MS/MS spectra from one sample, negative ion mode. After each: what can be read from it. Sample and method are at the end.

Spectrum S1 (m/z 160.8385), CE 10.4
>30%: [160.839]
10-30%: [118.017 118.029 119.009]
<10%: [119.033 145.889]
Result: Likely inorganic or metal-containing ion. A better scan would help confirm this. RT 9.0 min.

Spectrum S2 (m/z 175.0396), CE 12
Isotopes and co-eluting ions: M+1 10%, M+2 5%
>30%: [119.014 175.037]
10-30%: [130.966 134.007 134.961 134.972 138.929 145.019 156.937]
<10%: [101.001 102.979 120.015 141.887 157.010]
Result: Best ion formula, uncertain: C10H7O3-. A better scan would help confirm this. RT 9.1 min.

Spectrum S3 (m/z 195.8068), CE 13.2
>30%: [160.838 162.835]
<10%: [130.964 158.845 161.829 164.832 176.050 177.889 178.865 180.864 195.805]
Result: Likely inorganic or metal-containing ion. RT 9.1 min.

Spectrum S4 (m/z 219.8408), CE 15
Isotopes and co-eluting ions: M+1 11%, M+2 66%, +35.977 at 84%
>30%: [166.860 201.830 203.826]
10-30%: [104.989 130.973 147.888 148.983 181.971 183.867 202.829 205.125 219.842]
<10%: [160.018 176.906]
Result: Likely inorganic or metal-containing ion. RT 9.1 min.

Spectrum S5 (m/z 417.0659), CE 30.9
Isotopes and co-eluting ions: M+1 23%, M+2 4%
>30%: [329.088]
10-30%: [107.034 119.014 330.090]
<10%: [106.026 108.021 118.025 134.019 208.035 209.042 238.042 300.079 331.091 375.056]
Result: Tentative formulas, best first: C18H17N4O4S2-, score 0.12. RT 9.2 min.

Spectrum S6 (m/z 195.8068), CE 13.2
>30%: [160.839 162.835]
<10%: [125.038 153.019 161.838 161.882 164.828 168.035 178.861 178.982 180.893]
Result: Likely inorganic or metal-containing ion. RT 9.2 min.

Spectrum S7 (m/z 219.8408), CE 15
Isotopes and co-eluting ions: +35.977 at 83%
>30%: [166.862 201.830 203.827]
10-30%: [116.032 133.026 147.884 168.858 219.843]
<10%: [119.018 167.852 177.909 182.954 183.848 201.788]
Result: Likely inorganic or metal-containing ion. RT 9.2 min.

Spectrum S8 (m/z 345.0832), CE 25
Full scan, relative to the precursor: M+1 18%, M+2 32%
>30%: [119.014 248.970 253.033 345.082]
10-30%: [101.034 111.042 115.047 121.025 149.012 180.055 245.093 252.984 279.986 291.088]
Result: Fragments with one fitting formula: 101.034 C3H5N2O2-. RT 9.3 min.

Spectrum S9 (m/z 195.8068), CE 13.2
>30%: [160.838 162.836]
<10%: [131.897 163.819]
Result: Likely inorganic or metal-containing ion. RT 9.4 min.

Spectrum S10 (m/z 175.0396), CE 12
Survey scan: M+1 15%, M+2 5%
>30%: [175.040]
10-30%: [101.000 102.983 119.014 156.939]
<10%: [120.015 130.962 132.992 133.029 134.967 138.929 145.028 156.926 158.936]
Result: Neutral losses: C2H2O to 133.029, C3H6 to 132.992. RT 9.4 min.

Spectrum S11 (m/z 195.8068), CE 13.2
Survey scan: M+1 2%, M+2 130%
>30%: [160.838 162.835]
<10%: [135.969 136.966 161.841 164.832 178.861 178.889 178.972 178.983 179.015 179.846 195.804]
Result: Likely inorganic or metal-containing ion. RT 9.5 min.

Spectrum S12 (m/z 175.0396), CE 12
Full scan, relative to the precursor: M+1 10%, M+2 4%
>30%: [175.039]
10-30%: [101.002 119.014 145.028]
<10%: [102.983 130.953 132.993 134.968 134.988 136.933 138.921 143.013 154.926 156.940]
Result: Probably not a sample metabolite as such: calcium adduct ion, CaC5H10N3Na-. RT 9.5 min.

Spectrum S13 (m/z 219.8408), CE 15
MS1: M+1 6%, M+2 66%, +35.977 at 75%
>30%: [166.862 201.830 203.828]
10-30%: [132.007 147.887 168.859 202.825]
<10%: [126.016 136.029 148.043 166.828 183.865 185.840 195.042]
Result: Likely inorganic or metal-containing ion. RT 9.6 min.

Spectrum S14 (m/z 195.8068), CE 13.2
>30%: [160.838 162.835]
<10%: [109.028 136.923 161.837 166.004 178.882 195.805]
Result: Likely inorganic or metal-containing ion. RT 9.7 min.

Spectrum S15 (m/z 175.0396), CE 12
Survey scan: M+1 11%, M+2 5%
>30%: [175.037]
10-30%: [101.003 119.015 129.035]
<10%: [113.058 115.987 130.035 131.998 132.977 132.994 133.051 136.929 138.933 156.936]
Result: Best ion formula, uncertain: C10H7O3-. A better scan would help confirm this. RT 9.7 min.

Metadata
Source: Homo sapiens
Instrument: Agilent 6550 QTOF
Study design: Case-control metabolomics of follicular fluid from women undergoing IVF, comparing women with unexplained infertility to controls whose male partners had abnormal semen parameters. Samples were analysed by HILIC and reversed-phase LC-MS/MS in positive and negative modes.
Clinical group: unexplained infertility
Method: HILIC negative mode
Material: follicular fluid
Sample metadata: sample source: Follicular fluid; fertility status: UI
Data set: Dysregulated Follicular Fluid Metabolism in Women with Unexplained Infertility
